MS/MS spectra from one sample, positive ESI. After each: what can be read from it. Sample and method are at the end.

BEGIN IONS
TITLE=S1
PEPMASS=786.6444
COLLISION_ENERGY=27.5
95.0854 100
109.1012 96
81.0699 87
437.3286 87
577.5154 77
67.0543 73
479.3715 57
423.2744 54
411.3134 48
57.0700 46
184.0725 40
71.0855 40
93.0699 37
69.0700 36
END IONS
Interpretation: Low-mass fragments fit 109.1012 C8H13+, 95.0854 C7H11+, 93.0699 C7H9+, 81.0699 C6H9+, 71.0855 C5H11+, 69.0700 C5H9+, 67.0543 C5H7+, 57.0700 C4H9+.

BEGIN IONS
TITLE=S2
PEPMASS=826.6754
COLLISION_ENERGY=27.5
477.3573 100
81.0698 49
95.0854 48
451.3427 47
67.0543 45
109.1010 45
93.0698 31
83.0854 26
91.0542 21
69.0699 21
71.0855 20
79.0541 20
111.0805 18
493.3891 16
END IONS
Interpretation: Low-mass fragments fit 111.0805 C7H11O+, 109.1010 C8H13+, 95.0854 C7H11+, 93.0698 C7H9+, 91.0542 C7H7+, 83.0854 C6H11+, 81.0698 C6H9+, 79.0541 C6H7+, 71.0855 C5H11+, 69.0699 C5H9+, 67.0543 C5H7+.

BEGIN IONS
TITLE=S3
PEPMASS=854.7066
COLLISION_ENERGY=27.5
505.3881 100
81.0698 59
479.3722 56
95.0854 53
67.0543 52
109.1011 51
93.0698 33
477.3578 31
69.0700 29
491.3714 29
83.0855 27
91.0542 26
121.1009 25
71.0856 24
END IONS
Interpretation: Low-mass fragments fit 109.1011 C8H13+, 95.0854 C7H11+, 93.0698 C7H9+, 91.0542 C7H7+, 83.0855 C6H11+, 81.0698 C6H9+, 71.0856 C5H11+, 69.0700 C5H9+, 67.0543 C5H7+.

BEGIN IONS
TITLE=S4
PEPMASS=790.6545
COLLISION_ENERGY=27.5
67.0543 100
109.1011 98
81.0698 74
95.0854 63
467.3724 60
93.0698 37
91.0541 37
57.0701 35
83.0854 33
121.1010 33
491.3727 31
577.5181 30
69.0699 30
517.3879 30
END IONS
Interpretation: Tentative composition C48H88NO7+.
Peak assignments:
  57.0701 C4H9+
  67.0543 C5H7+
  69.0699 C5H9+
  81.0698 C6H9+
  83.0854 C6H11+
  91.0541 C7H7+
  93.0698 C7H9+
  95.0854 C7H11+
  109.1011 C8H13+
  467.3724 C28H51O5+
  491.3727 C30H51O5+
  517.3879 C32H53O5+
  577.5181 C37H69O4+

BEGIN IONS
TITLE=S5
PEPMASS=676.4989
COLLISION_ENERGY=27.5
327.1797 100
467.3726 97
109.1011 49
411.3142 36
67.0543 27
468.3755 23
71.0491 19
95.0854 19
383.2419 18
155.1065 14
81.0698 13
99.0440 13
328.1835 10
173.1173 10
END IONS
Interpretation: Low-mass fragments fit 173.1173 C9H17O3+, 155.1065 C9H15O2+, 109.1011 C8H13+, 99.0440 C5H7O2+, 95.0854 C7H11+, 81.0698 C6H9+, 71.0491 C4H7O+, 67.0543 C5H7+.

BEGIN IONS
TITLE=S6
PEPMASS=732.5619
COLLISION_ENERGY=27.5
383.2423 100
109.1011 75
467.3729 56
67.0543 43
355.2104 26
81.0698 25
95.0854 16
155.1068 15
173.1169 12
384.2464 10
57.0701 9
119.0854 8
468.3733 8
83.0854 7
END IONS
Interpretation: C40H78NO10+; most likely C40H74O10 as [M+NH4]+. No structure assigned. Confidence 0.75.
Peak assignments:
  57.0701 C4H9+
  67.0543 C5H7+
  81.0698 C6H9+
  83.0854 C6H11+
  95.0854 C7H11+
  109.1011 C8H13+
  119.0854 C9H11+
  155.1068 C9H15O2+
  173.1169 C9H17O3+
  355.2104 C19H31O6+
  383.2423 C21H35O6+
  467.3729 C28H51O5+

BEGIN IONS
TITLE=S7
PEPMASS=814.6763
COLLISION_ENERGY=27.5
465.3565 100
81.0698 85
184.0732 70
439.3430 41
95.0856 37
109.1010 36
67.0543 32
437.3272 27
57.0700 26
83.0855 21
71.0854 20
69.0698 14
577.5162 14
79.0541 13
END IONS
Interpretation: Low-mass fragments fit 109.1010 C8H13+, 95.0856 C7H11+, 83.0855 C6H11+, 81.0698 C6H9+, 79.0541 C6H7+, 71.0854 C5H11+, 69.0698 C5H9+, 67.0543 C5H7+, 57.0700 C4H9+.

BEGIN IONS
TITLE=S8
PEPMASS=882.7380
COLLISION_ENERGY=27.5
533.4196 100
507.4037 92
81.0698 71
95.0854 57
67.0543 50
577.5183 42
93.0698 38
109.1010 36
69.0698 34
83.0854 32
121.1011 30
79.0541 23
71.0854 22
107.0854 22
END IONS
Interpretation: Low-mass fragments fit 109.1010 C8H13+, 107.0854 C8H11+, 95.0854 C7H11+, 93.0698 C7H9+, 83.0854 C6H11+, 81.0698 C6H9+, 79.0541 C6H7+, 71.0854 C5H11+, 69.0698 C5H9+, 67.0543 C5H7+.
